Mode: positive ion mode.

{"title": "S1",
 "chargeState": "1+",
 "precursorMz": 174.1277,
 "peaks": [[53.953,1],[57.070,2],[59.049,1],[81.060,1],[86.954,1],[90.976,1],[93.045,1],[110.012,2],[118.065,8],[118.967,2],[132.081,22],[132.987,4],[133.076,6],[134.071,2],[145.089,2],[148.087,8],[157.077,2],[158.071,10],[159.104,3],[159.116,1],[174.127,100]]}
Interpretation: Tentatively 2,2,4-Trimethyl-1,2-dihydroquinoline, CC1=CC(C)(C)Nc2ccccc21 (C12H15N, [M+H]+). It comes off at 11.6 min.
Ranked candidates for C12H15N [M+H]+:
2,2,4-Trimethyl-1,2-dihydroquinoline, CC1=CC(C)(C)Nc2ccccc21 (60%)
none of these (40%)
Assigned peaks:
174.127 C12H16N+ (precursor)
159.104 C11H13N+•
132.081 C9H10N+ (C3H6 lost)
118.065 C8H8N+ (C4H8 lost)
57.070 C4H9+ (C8H7N lost)

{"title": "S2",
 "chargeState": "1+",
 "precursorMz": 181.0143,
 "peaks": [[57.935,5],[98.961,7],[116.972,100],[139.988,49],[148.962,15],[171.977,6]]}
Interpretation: Likely inorganic or metal-containing ion. It comes off at 11.6 min.

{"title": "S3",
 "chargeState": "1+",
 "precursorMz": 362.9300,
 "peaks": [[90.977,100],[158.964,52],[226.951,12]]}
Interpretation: Reads as salt cluster ion (C2H9O10SNa6+). It comes off at 11.7 min.

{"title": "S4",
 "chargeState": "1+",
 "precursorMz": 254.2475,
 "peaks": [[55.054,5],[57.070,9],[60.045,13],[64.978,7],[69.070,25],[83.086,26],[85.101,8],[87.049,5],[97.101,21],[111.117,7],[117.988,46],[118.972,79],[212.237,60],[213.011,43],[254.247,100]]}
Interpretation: The ion is C16H32NO+. It comes off at 11.7 min.

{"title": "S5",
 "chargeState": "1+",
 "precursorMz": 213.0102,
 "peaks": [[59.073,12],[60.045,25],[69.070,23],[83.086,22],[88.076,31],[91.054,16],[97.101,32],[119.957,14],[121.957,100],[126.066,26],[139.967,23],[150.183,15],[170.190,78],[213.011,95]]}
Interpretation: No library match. Formula: undetermined. It comes off at 11.7 min.

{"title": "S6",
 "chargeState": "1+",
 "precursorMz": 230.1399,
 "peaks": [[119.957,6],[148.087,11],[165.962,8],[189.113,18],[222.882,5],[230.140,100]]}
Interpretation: Best ion formula, uncertain: C12H16N5+. It comes off at 11.7 min.
Assigned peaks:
230.140 C12H16N5+ (precursor)
189.113 C10H13N4+ (C2H3N lost)
148.087 C8H10N3+ (C4H6N2 lost)

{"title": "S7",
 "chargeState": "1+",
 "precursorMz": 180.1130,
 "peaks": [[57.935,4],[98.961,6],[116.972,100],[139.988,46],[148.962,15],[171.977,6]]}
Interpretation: Likely inorganic or metal-containing ion. It comes off at 11.7 min.

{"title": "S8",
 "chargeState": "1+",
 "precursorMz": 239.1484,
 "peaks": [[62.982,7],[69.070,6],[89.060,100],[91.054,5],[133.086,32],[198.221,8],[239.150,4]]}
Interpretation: [M+H]+ of C10H22O6; probably pentaethylene glycol, OCCOCCOCCOCCOCCO or a near isomer. It comes off at 11.7 min.
Ranked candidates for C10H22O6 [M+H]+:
pentaethylene glycol, OCCOCCOCCOCCOCCO (43%)
none of these (57%)
Assigned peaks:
239.150 C10H23O6+ (precursor)
133.086 C6H13O3+ (C4H10O3 lost)
91.054 C7H7+ (C3H16O6 lost)
89.060 C4H9O2+ (C6H14O4 lost)
69.070 C5H9+ (C5H14O6 lost)

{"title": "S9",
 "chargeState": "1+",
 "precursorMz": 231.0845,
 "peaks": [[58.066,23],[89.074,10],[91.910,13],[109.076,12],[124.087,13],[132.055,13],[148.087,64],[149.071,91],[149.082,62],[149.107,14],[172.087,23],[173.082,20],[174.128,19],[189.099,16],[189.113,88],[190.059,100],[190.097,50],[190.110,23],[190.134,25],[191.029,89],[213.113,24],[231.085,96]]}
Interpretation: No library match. Formula: undetermined. It comes off at 11.7 min.

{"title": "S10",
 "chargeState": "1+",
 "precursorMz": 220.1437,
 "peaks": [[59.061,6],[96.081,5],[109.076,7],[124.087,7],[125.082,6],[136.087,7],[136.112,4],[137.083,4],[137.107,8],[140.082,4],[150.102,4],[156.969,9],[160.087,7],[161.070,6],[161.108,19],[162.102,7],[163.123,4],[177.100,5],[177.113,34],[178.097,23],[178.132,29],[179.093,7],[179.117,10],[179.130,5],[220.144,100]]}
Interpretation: Likely formula C12H17N3O ([M+H]+, ion C12H18N3O+). A better scan would help confirm this. It comes off at 11.7 min.
Assigned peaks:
220.144 C12H18N3O+ (precursor)
179.130 C11H17NO+•
179.117 C10H15N2O+ (C2H3N lost)
178.097 C9H12N3O+ (C3H6 lost)
163.123 C10H15N2+ (C2H3NO lost)
162.102 C9H12N3+ (C3H6O lost)
161.108 C10H13N2+ (C2H5NO lost)
160.087 C9H10N3+ (C3H8O lost)
150.102 C8H12N3+ (C4H6O lost)
140.082 C6H10N3O+ (C6H8 lost)
137.107 C8H13N2+ (C4H5NO lost)
137.083 C8H11NO+•
136.112 C9H14N+ (C3H4N2O lost)
136.087 C7H10N3+ (C5H8O lost)
124.087 C6H10N3+ (C6H8O lost)
109.076 C6H9N2+ (C6H9NO lost)
96.081 C6H10N+ (C6H8N2O lost)
59.061 C2H7N2+ (C10H11NO lost)

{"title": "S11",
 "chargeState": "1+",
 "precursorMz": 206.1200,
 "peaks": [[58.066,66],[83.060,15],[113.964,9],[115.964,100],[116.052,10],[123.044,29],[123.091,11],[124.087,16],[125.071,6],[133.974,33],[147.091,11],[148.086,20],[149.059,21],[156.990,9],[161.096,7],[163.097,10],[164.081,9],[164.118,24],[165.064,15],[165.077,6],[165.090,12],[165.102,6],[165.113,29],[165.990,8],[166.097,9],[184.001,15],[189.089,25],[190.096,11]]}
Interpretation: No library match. Formula: undetermined. It comes off at 11.8 min.

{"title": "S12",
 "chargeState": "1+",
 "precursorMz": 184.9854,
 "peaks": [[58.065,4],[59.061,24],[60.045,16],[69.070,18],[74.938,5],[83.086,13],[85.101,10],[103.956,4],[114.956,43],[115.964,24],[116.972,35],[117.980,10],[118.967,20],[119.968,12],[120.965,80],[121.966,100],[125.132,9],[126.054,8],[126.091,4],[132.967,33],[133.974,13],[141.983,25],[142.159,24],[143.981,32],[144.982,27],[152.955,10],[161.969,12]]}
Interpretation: Likely inorganic or metal-containing ion. It comes off at 11.8 min.

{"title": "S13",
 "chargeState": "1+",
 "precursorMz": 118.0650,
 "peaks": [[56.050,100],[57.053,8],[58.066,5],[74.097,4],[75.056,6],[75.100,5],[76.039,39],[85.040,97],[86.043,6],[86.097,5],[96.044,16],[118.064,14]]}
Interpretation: Best ion formula, uncertain: C8H8N+. It comes off at 11.8 min.

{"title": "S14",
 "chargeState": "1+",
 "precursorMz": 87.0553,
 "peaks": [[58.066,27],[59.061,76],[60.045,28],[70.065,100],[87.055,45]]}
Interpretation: Likely formula C3H6N2O ([M+H]+, ion C3H7N2O+). It comes off at 11.8 min.

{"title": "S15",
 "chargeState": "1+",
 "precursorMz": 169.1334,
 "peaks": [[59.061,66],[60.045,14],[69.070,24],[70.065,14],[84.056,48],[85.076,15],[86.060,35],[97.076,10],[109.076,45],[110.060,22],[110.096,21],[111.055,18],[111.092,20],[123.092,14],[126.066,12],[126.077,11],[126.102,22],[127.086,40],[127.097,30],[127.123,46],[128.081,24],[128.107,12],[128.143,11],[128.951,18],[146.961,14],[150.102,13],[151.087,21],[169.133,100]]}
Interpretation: Likely formula C9H16N2O ([M+H]+, ion C9H17N2O+). It comes off at 11.8 min.
Assigned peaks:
169.133 C9H17N2O+ (precursor)
128.107 C7H14NO+ (C2H3N lost)
127.123 C7H15N2+ (C2H2O lost)
127.086 C6H11N2O+ (C3H6 lost)
123.092 C7H11N2+ (C2H6O lost)
111.092 C6H11N2+ (C3H6O lost)
111.055 C5H7N2O+ (C4H10 lost)
110.096 C7H12N+ (C2H5NO lost)
110.060 C6H8NO+ (C3H9N lost)
109.076 C6H9N2+ (C3H8O lost)
97.076 C5H9N2+ (C4H8O lost)
86.060 C4H8NO+ (C5H9N lost)
85.076 C4H9N2+ (C5H8O lost)
70.065 C4H8N+ (C5H9NO lost)
69.070 C5H9+ (C4H8N2O lost)
60.045 C2H6NO+ (C7H11N lost)
59.061 C2H7N2+ (C7H10O lost)

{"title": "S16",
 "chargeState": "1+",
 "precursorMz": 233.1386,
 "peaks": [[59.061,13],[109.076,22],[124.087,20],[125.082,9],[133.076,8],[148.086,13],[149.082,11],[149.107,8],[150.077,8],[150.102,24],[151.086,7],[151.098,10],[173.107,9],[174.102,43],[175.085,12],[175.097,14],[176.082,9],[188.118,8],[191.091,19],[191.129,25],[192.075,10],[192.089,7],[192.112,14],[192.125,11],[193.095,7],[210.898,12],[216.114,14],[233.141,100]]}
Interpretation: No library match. Ranked ion formulas (unconfirmed): C12H17N4O+ (score 0.62, explains 76%). The first would be C12H16N4O as [M+H]+. If C12H17N4O+: assigned ions: 192.112 C10H14N3O+, 191.129 C10H15N4+, 188.118 C11H14N3+, 176.082 C9H10N3O+, 175.097 C9H11N4+, 174.102 C10H12N3+, 173.107 C11H13N2+, 151.098 C7H11N4+, 151.086 C8H11N2O+, 150.102 C8H12N3+, 149.107 C9H13N2+, 149.082 C7H9N4+, 148.086 C8H10N3+, 133.076 C8H9N2+, 125.082 C5H9N4+, 124.087 C6H10N3+, 109.076 C6H9N2+, 59.061 C2H7N2+. Precursor loses C3H6 to 191.091. It comes off at 11.8 min.

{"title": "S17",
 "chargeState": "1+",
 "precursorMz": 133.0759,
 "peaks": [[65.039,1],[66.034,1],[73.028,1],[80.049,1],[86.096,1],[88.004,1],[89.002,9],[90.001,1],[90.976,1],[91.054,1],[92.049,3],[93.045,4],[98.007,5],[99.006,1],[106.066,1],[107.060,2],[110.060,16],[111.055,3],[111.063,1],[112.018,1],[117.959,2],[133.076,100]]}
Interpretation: Best ion formula, uncertain: C8H9N2+. Another ion of the same compound would help confirm this. It comes off at 11.8 min.

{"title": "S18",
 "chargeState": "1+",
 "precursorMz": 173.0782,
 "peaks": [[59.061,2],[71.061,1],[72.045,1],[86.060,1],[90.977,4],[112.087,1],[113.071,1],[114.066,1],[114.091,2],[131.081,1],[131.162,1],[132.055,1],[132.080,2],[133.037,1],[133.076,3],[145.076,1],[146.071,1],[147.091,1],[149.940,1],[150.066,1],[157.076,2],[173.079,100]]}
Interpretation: Best ion formula, uncertain: C6H14NaO4+. A better scan would help confirm this. It comes off at 11.8 min.

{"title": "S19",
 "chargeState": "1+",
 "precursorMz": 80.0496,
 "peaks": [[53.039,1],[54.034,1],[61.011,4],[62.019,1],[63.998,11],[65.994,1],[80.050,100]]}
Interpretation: Best ion formula, uncertain: C5H6N+. It comes off at 11.8 min.

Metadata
Source given for the study: food fermentation metagenome
Instrument: Q Exactive
Preparation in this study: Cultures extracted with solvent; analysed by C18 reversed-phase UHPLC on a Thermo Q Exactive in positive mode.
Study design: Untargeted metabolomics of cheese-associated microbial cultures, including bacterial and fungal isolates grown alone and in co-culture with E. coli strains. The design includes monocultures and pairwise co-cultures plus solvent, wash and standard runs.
Method: C18 RP-UHPLC positive, Q Exactive
Dataset: cheese cultures - Jan 2018
